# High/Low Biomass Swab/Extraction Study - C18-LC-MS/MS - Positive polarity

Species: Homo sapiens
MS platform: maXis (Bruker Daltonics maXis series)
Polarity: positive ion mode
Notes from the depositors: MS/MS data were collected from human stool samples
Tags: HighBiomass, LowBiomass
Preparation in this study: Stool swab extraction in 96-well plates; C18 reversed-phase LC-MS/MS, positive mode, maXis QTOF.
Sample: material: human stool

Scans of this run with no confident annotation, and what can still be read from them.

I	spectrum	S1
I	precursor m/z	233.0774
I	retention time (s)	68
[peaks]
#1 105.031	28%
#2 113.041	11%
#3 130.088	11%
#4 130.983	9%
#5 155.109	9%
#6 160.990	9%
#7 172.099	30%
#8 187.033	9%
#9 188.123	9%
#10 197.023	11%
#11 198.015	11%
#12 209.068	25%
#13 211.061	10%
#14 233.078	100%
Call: Best ion formula, uncertain: C11H14NaO4+. This ion alone may not settle the call.

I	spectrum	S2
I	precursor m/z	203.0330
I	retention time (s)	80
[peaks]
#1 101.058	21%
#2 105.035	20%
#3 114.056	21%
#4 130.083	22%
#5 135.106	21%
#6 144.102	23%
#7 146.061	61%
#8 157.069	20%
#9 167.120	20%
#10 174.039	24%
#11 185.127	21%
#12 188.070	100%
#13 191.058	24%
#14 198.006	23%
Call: By mass alone: 114.056 C5H8NO2+.

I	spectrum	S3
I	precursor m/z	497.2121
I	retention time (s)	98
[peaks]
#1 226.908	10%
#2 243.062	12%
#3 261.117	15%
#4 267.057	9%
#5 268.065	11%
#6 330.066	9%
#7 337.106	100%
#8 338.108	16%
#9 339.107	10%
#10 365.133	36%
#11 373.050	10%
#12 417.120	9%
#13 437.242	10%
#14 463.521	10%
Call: Candidate ion formulas, none certain: C27H33N2O5S+ 0.08.

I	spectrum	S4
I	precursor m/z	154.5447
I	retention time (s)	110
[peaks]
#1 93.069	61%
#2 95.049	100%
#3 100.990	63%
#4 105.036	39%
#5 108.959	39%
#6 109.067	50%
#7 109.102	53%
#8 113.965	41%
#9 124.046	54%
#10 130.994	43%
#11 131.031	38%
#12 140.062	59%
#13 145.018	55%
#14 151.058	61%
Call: Unknown.

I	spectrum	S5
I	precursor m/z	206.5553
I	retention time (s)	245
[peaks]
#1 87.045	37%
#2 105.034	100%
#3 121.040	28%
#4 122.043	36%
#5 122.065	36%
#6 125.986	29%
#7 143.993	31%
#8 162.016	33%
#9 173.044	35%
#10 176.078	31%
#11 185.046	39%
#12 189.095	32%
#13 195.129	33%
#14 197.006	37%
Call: Not annotated.

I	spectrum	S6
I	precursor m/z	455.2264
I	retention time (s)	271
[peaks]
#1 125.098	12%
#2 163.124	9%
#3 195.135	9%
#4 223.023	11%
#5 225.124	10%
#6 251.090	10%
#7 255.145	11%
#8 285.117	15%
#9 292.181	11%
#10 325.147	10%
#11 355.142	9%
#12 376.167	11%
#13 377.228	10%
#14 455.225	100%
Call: Best ion formula, uncertain: C21H36NaO9+.
Annotated peaks: 195.135: C10H20NaO2+; 251.090: C11H16NaO5+; 255.145: C10H23O7+; 285.117: C10H21O9+; 325.147: C13H25O9+; 377.228: C20H34NaO5+; 455.225: C21H36NaO9+ precursor

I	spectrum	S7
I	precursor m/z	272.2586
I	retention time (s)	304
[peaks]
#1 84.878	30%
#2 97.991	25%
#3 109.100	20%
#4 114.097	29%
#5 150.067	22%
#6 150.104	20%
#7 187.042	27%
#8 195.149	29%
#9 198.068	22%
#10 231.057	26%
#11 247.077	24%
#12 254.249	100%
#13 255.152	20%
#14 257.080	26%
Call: Ion formula C16H34NO2+; adduct and structure open. Some main peaks are unassigned, so the spectrum may be mixed.

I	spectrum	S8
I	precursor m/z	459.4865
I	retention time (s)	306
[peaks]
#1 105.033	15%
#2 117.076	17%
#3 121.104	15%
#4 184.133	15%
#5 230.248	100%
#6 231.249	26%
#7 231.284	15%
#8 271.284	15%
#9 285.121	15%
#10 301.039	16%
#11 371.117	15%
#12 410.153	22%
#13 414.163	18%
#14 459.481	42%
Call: Best ion formula, uncertain: C28H63N2O2+. A better scan would help confirm this. Some main peaks are unassigned, so the spectrum may be mixed.

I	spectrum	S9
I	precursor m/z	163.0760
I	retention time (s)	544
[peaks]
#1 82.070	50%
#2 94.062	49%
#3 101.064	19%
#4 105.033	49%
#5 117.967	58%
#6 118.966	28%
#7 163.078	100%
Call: Best ion formula, uncertain: C10H11O2+.
